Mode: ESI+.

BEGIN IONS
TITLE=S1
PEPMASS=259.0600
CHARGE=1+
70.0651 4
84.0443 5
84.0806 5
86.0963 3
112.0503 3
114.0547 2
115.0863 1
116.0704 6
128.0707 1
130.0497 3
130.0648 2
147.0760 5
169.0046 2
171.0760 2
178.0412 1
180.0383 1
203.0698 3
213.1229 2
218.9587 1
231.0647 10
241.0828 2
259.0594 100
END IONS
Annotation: Losses from the precursor: CO to 231.0647. Low-mass fragments fit 171.0760 C7H11N2O3+, 147.0760 C5H11N2O3+, 130.0497 C5H8NO3+, 128.0707 C6H10NO2+, 116.0704 C5H10NO2+, 115.0863 C5H11N2O+, 114.0547 C5H8NO2+, 112.0503 C4H6N3O+, 84.0806 C5H10N+, 84.0443 C4H6NO+, 70.0651 C4H8N+. Formula candidates: C7H11N6O3S+ (76% of fragment height). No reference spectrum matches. Retention 22 s.

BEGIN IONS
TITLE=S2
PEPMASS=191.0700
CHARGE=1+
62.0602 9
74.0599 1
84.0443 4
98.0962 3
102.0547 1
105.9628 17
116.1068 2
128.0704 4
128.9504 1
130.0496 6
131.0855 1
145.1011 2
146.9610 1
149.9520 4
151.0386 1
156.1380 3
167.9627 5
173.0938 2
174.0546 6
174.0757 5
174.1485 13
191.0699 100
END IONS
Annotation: Ion formula probably C11H11O3+. This scan alone may not settle the call. Retention 20 s.

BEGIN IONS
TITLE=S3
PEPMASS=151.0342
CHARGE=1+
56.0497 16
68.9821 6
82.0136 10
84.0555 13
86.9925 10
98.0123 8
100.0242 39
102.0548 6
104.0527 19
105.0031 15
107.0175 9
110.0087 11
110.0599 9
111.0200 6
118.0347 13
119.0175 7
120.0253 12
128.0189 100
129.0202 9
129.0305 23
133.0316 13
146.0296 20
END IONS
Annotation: Low-mass fragments fit 84.0555 C3H6N3+. Formula: undetermined. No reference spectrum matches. Retention 17 s.

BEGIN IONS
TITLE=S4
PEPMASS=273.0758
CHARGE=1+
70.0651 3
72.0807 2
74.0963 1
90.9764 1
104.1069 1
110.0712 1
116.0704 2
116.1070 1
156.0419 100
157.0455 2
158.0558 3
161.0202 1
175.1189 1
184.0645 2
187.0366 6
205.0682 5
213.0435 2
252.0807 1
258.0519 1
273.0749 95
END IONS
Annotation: Formula: undetermined. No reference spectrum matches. Retention 15 s.

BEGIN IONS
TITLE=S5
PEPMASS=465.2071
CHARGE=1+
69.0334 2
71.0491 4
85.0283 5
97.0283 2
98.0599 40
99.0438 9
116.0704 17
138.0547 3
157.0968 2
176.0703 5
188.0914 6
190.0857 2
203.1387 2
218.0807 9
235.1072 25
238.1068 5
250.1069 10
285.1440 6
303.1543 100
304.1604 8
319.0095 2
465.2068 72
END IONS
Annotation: Tentatively COC1=C(NC(CCC(N)=O)COC2OC(CO)C(O)C(O)C2O)CC(O)(CO)CC1=O or a related isomer (C19H32N2O11, [M+H]+). Retention 16 s.
Assigned peaks: 465.2068: C19H33N2O11+ precursor; 303.1543: C13H23N2O6+; 285.1440: C13H21N2O5+; 250.1069: C13H16NO4+; 238.1068: C12H16NO4+; 235.1072: C12H15N2O3+; 218.0807: C12H12NO3+; 188.0914: C8H14NO4+; 176.0703: C10H10NO2+; 116.0704: C5H10NO2+; 99.0438: C5H7O2+; 98.0599: C5H8NO+; 85.0283: C4H5O2+; 71.0491: C4H7O+
Chance of each structure for C19H32N2O11 [M+H]+: 0.26 COC1=C(NC(CCC(N)=O)COC2OC(CO)C(O)C(O)C2O)CC(O)(CO)CC1=O; 0.13 COC1=C(NC(CCC(N)=O)COC2C(CO)OC(O)C(O)C2O)CC(O)(CO)CC1=O; 0.61 other

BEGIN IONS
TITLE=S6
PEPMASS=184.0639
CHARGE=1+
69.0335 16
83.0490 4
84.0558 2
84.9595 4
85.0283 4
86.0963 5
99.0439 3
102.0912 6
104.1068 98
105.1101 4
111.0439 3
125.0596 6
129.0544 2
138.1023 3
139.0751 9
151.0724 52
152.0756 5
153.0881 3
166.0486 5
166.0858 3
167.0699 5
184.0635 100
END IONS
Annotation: Tentatively choline sulfate, C[N+](C)(C)CCOS(=O)(=O)[O-] (C5H13NO4S, [M+H]+). Class: Organic sulfuric acids and derivatives. This scan alone may not settle the call. Retention 15 s.
Assigned peaks: 184.0635: C5H14NO4S+ precursor; 104.1068: C5H14NO+; 102.0912: C5H12NO+; 86.0963: C5H12N+; 85.0283: C4H5O2+; 83.0490: C5H7O+; 69.0335: C4H5O+
Chance of each structure for C5H13NO4S [M+H]+: 0.66 choline sulfate, C[N+](C)(C)CCOS(=O)(=O)[O-]; 0.34 other

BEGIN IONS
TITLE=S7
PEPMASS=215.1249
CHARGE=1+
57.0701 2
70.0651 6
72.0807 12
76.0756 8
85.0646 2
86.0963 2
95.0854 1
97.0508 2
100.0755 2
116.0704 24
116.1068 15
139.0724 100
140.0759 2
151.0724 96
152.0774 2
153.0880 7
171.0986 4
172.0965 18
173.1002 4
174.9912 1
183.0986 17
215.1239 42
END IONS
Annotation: Tentatively 2-N,4-N-bis(methoxymethyl)-1,3,5-triazine-2,4,6-triamine, COCNc1nc(N)nc(NCOC)n1 (C7H14N6O2, [M+H]+). Class: Triazines. Retention 24 s.
Assigned peaks: 215.1239: C7H15N6O2+ precursor; 183.0986: C6H11N6O+; 76.0756: C3H10NO+; 72.0807: C4H10N+; 70.0651: C4H8N+
Chance of each structure for C7H14N6O2 [M+H]+: 0.67 2-N,4-N-bis(methoxymethyl)-1,3,5-triazine-2,4,6-triamine, COCNc1nc(N)nc(NCOC)n1; 0.10 2-N,2-N-bis(methoxymethyl)-1,3,5-triazine-2,4,6-triamine, COCN(COC)c1nc(N)nc(N)n1; 0.23 other

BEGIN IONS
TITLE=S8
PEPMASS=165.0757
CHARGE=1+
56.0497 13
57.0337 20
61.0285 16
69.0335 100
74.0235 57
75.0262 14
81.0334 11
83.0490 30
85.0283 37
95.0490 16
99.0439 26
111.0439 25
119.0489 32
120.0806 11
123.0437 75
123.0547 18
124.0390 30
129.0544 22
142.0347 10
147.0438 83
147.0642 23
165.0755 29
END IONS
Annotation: Losses from the precursor: H2O to 147.0642, 2 H2O to 129.0544, 3 H2O to 111.0439. Low-mass fragments fit 123.0547 C6H7N2O+, 99.0439 C5H7O2+, 61.0285 C2H5O2+, 57.0337 C3H5O+, 56.0497 C3H6N+. Formula: undetermined. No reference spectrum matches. Retention 19 s.

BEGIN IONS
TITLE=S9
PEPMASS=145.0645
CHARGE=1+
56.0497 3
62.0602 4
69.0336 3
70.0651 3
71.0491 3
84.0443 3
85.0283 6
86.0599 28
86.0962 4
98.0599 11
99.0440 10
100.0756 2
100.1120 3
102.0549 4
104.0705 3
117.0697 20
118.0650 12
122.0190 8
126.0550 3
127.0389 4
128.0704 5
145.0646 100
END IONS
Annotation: Losses from the precursor: CO to 117.0697. Low-mass fragments fit 117.0697 C9H9+, 70.0651 C4H8N+. Formula: undetermined. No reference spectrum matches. Retention 23 s.

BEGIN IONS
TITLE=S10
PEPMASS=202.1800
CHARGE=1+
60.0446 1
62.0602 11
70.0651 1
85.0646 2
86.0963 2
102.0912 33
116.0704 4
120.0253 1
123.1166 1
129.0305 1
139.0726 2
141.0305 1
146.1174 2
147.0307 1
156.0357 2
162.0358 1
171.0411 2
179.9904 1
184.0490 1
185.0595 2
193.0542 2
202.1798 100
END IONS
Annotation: [M+H]+ of C11H23NO2, probably 4-Hydroxy-1-(2-hydroxyethyl)-2,2,6,6-tetramethylpiperidine, CC1(C)CC(O)CC(C)(C)N1CCO. Class: Piperidines. Retention 16 s.
Assigned peaks: 202.1798: C11H24NO2+ precursor; 146.1174: C7H16NO2+; 123.1166: C9H15+; 116.0704: C5H10NO2+; 102.0912: C5H12NO+; 86.0963: C5H12N+; 85.0646: C5H9O+; 70.0651: C4H8N+; 62.0602: C2H8NO+
Chance of each structure for C11H23NO2 [M+H]+: 0.75 4-Hydroxy-1-(2-hydroxyethyl)-2,2,6,6-tetramethylpiperidine, CC1(C)CC(O)CC(C)(C)N1CCO; 0.04 1-(2-hydroxyethyl)-2,2,5,6-tetramethylpiperidin-4-ol, CC1C(O)CC(C)(C)N(CCO)C1C; 0.04 1-(2-hydroxyethyl)-2,2,5,5-tetramethylpiperidin-4-ol, CC1(C)CN(CCO)C(C)(C)CC1O; 0.17 other

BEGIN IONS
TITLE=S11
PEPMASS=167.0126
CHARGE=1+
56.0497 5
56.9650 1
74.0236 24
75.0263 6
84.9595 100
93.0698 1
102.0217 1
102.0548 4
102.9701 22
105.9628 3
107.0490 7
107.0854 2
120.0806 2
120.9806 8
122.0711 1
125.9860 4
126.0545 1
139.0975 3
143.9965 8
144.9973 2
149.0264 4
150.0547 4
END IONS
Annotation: Reads as calcium adduct ion (CaC5H7N2O2+). This scan alone may not settle the call. Retention 17 s.

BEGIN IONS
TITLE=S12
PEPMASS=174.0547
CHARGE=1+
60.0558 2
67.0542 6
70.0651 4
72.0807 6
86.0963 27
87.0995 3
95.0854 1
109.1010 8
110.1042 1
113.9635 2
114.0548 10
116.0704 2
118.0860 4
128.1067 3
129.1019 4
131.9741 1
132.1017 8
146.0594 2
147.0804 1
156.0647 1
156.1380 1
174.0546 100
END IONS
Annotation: Ion formula probably C10H8NO2+. This scan alone may not settle the call. Retention 23 s.

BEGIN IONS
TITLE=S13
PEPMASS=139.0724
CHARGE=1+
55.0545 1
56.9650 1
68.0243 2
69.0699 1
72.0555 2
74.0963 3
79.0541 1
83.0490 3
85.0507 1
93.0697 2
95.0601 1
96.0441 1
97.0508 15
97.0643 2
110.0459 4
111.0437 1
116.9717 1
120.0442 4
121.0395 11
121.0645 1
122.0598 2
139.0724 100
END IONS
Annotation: Ion formula probably C4H7N6+. Possibly formed in the source. Retention 18 s.

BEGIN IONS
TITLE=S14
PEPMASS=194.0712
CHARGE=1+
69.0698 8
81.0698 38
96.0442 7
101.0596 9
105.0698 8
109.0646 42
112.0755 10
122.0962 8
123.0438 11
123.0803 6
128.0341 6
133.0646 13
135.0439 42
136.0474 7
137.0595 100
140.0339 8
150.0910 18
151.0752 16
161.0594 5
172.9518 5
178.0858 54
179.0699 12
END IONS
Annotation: Low-mass fragments fit 105.0698 C8H9+, 81.0698 C6H9+. Formula: undetermined. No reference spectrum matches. Retention 18 s.

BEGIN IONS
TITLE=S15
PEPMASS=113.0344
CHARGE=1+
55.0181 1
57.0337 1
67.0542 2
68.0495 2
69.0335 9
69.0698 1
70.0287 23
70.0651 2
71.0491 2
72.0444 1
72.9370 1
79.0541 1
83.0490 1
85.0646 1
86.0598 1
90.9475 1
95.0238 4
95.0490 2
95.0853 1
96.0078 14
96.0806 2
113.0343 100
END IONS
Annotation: [M+H]+ of C4H4N2O2, probably Uracil, O=c1cc[nH]c(=O)[nH]1. Class: Diazines. Retention 18 s.
Assigned peaks: 113.0343: C4H5N2O2+ precursor; 96.0078: C4H2NO2+; 95.0238: C4H3N2O+; 70.0287: C3H4NO+
Chance of each structure for C4H4N2O2 [M+H]+: 0.78 Uracil, O=c1cc[nH]c(=O)[nH]1; 0.22 other

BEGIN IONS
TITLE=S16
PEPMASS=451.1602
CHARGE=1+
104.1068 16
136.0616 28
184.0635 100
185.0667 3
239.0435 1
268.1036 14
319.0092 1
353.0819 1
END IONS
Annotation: Low-mass fragments fit 136.0616 C5H6N5+, 104.1068 C5H14NO+. Formula: undetermined. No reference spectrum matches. Retention 17 s.

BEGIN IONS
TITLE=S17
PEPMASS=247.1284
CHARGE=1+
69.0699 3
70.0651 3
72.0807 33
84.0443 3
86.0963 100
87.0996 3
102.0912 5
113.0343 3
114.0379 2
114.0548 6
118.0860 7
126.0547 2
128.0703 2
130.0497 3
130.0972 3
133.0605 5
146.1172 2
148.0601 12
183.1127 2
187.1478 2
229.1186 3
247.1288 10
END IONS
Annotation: Tentatively Val-Glu, CC(C)C(N)C(=O)NC(CCC(=O)O)C(=O)O or a related isomer (C10H18N2O5, [M+H]+). Class: Carboxylic acids and derivatives. Retention 21 s.
Assigned peaks: 247.1288: C10H19N2O5+ precursor; 148.0601: C5H10NO4+; 133.0605: C4H9N2O3+; 118.0860: C5H12NO2+; 114.0548: C5H8NO2+; 102.0912: C5H12NO+; 86.0963: C5H12N+; 72.0807: C4H10N+
Chance of each structure for C10H18N2O5 [M+H]+: 0.68 Val-Glu, CC(C)C(N)C(=O)NC(CCC(=O)O)C(=O)O; 0.32 other

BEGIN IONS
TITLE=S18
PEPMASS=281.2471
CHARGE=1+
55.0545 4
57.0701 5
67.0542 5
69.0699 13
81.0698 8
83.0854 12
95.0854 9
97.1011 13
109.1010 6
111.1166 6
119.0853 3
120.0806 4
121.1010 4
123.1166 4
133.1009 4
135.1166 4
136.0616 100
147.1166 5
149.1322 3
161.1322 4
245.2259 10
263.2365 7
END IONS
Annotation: The ion is C18H33O2+. Some main peaks are unassigned, so the spectrum may be mixed. Retention 23 s.

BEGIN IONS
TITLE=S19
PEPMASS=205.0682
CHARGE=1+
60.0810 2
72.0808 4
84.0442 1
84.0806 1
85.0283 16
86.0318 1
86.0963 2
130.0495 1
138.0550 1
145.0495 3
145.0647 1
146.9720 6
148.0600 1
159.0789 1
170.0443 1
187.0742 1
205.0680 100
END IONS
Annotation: Low-mass fragments fit 148.0600 C5H10NO4+, 138.0550 C7H8NO2+, 84.0442 C4H6NO+. Formula: undetermined. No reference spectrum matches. Retention 15 s.

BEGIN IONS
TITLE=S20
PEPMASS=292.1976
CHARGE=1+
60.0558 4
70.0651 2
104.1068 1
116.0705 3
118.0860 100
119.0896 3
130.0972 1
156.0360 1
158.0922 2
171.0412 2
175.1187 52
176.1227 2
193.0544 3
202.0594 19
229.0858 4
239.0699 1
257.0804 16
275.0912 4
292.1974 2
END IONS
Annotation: Low-mass fragments fit 118.0860 C5H12NO2+. Formula: undetermined. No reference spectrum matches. Retention 17 s.

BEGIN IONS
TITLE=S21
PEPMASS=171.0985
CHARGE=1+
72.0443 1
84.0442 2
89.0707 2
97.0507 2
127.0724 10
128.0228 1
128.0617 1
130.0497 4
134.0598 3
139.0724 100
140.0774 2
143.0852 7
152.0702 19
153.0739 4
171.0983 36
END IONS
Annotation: [M+H]+ of C5H10N6O, probably 2-N-(methoxymethyl)-1,3,5-triazine-2,4,6-triamine, COCNc1nc(N)nc(N)n1. Class: Triazines. Retention 20 s.
Chance of each structure for C5H10N6O [M+H]+: 0.73 2-N-(methoxymethyl)-1,3,5-triazine-2,4,6-triamine, COCNc1nc(N)nc(N)n1; 0.27 other

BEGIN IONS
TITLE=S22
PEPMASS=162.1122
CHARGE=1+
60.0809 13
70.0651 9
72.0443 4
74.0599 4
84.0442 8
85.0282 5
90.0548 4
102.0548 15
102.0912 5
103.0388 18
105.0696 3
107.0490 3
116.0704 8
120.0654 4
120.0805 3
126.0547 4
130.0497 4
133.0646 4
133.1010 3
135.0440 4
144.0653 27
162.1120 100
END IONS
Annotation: The ion is C7H16NO3+. Retention 20 s.
Assigned peaks: 162.1120: C7H16NO3+ precursor; 120.0654: C4H10NO3+; 116.0704: C5H10NO2+; 103.0388: C4H7O3+; 102.0912: C5H12NO+; 102.0548: C4H8NO2+; 90.0548: C3H8NO2+; 85.0282: C4H5O2+; 84.0442: C4H6NO+; 74.0599: C3H8NO+; 72.0443: C3H6NO+; 70.0651: C4H8N+; 60.0809: C3H10N+

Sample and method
Acquired on: Q Exactive
Study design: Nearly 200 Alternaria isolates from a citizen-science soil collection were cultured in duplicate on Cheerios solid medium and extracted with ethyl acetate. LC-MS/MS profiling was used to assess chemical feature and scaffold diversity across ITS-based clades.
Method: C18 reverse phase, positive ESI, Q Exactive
Run type: pooled QC
Data set: Chemical and Genetic Fungal Diversity
Tags: LCMS, ALTERNARIA
